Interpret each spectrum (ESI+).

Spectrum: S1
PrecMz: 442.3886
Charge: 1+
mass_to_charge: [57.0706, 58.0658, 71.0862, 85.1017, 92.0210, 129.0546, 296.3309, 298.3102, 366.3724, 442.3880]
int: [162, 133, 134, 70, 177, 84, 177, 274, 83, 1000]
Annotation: Mass differences fit C6H10O4 to 296.3309. Best ion formula, uncertain: C26H52NO4+. RT 685 s.
Candidates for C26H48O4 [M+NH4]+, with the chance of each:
  DINCH, CC(C)CCCCCCOC(=O)C1CCCCC1C(=O)OCCCCCCC(C)C, p=26%
  something else, p=74%

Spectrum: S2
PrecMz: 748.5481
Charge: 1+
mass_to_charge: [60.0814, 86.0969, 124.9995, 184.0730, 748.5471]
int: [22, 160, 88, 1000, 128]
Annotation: Probably PC 32:1;O, C40H78NO9P, as [M+H]+. RT 711 s.

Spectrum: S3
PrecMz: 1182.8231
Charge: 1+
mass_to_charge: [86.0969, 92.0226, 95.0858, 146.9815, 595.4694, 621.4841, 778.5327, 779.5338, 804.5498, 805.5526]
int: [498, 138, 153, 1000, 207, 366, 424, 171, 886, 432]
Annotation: Fragments with one fitting formula: 95.0858 C7H11+, 86.0969 C5H12N+. No formula scored well. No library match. RT 743 s.

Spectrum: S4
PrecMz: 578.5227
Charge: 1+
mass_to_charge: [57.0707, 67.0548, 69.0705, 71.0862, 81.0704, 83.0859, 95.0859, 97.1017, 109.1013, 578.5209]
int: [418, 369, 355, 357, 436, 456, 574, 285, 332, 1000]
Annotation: Best ion formula, uncertain: C37H69O4+. RT 800 s.

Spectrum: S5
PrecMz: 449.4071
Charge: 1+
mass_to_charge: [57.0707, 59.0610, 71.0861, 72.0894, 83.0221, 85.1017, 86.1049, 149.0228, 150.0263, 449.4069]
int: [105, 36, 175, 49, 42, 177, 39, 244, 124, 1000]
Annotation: Fragments with one fitting formula: 85.1017 C6H13+, 71.0861 C5H11+, 59.0610 C2H7N2+. No formula scored well. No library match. RT 831 s.

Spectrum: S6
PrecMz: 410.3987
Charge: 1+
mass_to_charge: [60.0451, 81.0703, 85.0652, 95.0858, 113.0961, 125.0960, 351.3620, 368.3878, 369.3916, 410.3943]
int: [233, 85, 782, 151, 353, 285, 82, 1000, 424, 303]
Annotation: Fragments: 125.0960 C8H13O+, 113.0961 C7H13O+, 85.0652 C5H9O+, 60.0451 C2H6NO+. Best ion formula, uncertain: C26H52NO2+. RT 859 s.

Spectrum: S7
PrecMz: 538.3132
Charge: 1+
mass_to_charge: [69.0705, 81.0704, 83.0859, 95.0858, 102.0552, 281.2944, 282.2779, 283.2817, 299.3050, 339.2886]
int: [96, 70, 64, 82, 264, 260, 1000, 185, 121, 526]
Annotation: Best ion formula, uncertain: C25H49NO9P+. This spectrum alone may not be enough to confirm it. RT 911 s.

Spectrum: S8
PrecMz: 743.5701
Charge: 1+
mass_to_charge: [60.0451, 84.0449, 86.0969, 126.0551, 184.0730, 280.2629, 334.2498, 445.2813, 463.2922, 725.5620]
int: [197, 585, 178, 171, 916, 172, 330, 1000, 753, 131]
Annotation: Mass differences fit H2O to 725.5620. Fragments with one fitting formula: 126.0551 C6H8NO2+, 86.0969 C5H12N+, 84.0449 C4H6NO+. Possible markers: 84.0449 (glutamate or glutamine fragment). No formula scored well. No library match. RT 925 s.

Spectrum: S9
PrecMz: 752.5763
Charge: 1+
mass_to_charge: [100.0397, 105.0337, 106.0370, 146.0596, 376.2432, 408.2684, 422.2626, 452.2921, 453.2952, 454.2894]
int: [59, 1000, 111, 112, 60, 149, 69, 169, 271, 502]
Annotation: Fragments with one fitting formula: 100.0397 C4H6NO2+. No formula scored well. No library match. RT 969 s.

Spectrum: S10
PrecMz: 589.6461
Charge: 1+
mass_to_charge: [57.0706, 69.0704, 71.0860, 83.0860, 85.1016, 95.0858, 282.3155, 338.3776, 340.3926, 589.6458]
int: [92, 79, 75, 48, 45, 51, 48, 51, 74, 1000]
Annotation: Fragments with one fitting formula: 95.0858 C7H11+, 85.1016 C6H13+, 83.0860 C6H11+, 71.0860 C5H11+, 69.0704 C5H9+. No formula scored well. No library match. RT 990 s.

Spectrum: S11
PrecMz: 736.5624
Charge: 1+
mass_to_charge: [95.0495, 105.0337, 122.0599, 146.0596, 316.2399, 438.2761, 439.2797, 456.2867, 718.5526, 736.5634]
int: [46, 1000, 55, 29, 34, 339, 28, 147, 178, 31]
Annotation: Mass differences fit H2O to 718.5526. Fragments with one fitting formula: 122.0599 C7H8NO+. No formula scored well. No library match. RT 991 s.

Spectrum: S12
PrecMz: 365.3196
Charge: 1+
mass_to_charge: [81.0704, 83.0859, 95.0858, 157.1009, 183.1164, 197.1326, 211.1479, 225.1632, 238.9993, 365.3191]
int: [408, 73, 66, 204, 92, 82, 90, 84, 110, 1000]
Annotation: Likely formula C27H44O2 ([M+H-2H2O]+, ion C27H41+). RT 1048 s.

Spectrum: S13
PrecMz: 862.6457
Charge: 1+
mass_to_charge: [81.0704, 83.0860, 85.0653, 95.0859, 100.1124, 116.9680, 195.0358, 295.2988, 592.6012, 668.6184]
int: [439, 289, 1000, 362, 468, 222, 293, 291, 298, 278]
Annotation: Fragments with one fitting formula: 100.1124 C6H14N+, 95.0859 C7H11+, 85.0653 C5H9O+, 83.0860 C6H11+, 81.0704 C6H9+. No formula scored well. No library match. RT 1085 s.

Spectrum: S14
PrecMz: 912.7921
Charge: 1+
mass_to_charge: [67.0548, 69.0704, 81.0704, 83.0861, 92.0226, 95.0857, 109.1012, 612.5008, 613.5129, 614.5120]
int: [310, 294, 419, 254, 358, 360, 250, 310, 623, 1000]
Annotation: Best ion formula, uncertain: C58H104NO6+. What was isolated is the M+2 isotope of that ion. RT 1087 s.

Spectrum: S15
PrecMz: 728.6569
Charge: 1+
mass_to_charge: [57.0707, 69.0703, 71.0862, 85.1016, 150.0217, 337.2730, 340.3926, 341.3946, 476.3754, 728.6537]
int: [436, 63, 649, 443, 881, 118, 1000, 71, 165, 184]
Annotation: Fragments with one fitting formula: 85.1016 C6H13+, 71.0862 C5H11+, 69.0703 C5H9+. No formula scored well. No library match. RT 1090 s.

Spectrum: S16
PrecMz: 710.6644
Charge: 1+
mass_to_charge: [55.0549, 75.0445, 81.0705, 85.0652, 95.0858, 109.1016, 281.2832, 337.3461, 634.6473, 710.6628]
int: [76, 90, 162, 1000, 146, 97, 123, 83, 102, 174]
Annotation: Assigned ions: 85.0652 C5H9O+, 81.0705 C6H9+. Best ion formula, uncertain: C44H88NO5+. RT 1119 s.

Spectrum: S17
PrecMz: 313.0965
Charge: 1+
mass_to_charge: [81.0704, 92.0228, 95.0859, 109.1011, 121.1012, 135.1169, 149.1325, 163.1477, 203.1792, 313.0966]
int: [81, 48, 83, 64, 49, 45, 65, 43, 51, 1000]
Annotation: Fragments with one fitting formula: 149.1325 C11H17+, 135.1169 C10H15+, 121.1012 C9H13+, 109.1011 C8H13+, 95.0859 C7H11+, 81.0704 C6H9+. Formula candidates: C12H17N4O4S+ 0.11. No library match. RT 1164 s.

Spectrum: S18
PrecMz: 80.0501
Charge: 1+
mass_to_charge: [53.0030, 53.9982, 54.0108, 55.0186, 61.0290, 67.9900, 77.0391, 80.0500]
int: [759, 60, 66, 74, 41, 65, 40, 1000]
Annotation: No formula scored well. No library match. RT 1398 s.

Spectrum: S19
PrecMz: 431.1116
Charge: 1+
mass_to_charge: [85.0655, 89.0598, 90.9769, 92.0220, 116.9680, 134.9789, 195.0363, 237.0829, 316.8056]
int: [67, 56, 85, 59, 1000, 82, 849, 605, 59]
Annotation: Fragments with one fitting formula: 89.0598 C4H9O2+, 85.0655 C5H9O+. No formula scored well. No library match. RT 1498 s.

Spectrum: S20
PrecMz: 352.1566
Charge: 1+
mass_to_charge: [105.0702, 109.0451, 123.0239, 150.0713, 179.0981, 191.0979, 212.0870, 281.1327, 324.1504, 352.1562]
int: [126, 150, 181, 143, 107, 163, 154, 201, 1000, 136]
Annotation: Fragments with one fitting formula: 105.0702 C8H9+. No formula scored well. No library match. RT 1500 s.

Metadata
Organism or sample type: Homo sapiens
Acquired on: Q-Exactive MS
Study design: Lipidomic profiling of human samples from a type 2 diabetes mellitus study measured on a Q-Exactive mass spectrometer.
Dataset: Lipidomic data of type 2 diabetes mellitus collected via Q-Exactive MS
Keywords: metabolomics
